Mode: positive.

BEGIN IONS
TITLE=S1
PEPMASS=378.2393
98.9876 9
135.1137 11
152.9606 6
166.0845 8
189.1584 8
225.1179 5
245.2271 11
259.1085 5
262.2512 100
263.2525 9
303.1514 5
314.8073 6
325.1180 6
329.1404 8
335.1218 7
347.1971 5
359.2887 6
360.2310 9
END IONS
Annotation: Ion formula C18H37NO5P+; adduct and structure open. Elutes at 227 s.

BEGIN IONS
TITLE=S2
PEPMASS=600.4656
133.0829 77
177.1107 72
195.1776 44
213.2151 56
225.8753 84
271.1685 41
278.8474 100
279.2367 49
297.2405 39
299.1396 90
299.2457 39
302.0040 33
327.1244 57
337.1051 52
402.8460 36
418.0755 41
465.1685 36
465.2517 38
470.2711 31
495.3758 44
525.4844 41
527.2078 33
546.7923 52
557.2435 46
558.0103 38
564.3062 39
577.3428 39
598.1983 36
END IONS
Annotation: Tentative composition C30H66NO10+. Much of the strong signal is not assigned to this ion. Elutes at 292 s.

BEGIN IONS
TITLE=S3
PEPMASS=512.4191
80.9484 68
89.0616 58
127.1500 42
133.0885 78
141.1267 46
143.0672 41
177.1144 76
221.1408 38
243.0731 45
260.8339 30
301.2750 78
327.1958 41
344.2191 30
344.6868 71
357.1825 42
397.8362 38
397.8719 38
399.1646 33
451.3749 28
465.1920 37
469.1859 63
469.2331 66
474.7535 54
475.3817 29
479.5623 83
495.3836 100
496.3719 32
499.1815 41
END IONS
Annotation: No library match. Formula: undetermined. Low-mass fragments fit 127.1500 C9H19+, 89.0616 C4H9O2+. Elutes at 293 s.

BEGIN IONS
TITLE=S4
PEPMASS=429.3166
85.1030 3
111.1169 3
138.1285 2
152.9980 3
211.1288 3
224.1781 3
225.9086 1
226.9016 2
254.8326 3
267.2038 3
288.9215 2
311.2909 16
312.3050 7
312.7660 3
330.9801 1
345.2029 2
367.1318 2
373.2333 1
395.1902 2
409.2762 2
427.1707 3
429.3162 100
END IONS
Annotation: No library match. Formula: undetermined. Low-mass fragments fit 138.1285 C9H16N+, 111.1169 C8H15+, 85.1030 C6H13+. Elutes at 295 s.

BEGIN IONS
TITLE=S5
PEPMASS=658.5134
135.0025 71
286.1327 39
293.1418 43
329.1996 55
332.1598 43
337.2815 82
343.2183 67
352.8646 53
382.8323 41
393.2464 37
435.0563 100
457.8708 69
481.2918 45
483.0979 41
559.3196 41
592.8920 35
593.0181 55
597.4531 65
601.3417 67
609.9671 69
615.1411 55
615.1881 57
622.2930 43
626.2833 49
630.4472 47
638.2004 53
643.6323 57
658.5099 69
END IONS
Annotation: Tentative composition C37H73NO6P+. Another ion of the same compound would help confirm this. Much of the strong signal is not assigned to this ion. Elutes at 304 s.

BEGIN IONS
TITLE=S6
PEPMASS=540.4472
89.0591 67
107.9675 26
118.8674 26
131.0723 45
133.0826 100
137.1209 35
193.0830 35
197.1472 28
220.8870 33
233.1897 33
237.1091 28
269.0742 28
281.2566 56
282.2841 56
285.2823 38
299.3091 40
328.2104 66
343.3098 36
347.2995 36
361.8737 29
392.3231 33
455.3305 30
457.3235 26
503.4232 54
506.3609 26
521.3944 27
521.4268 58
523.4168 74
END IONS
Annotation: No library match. Formula: undetermined. Precursor loses NH3 to 523.4168. Low-mass fragments fit 89.0591 C4H9O2+. Elutes at 317 s.

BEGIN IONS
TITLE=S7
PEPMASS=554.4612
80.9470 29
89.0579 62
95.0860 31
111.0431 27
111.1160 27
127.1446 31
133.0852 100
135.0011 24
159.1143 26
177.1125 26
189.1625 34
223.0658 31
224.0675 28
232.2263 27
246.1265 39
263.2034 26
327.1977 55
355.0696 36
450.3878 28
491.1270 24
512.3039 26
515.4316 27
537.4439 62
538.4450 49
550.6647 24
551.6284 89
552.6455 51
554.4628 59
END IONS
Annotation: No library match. Formula: undetermined. Low-mass fragments fit 111.1160 C8H15+, 89.0579 C4H9O2+. Elutes at 328 s.

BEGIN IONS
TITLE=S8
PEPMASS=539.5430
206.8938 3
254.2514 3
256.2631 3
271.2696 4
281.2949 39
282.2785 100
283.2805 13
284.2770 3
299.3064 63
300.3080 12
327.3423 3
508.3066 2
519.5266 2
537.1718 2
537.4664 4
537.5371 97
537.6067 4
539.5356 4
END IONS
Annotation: Tentative composition C34H69N2O2+. What was isolated is the M+2 isotope of that ion. Estimated probability 0.66. Elutes at 371 s.

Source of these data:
Organism: Homo sapiens
Mass spectrometer: maXis
Preparation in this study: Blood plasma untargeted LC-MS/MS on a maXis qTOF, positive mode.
Clinical group: after antibiotics
Method: LC-MS/MS positive mode maXis
Material: blood plasma
Time: 300 min after dosing
Treatment: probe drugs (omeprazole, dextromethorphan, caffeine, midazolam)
Study: INN - Drug Metabolism Blood
Keywords: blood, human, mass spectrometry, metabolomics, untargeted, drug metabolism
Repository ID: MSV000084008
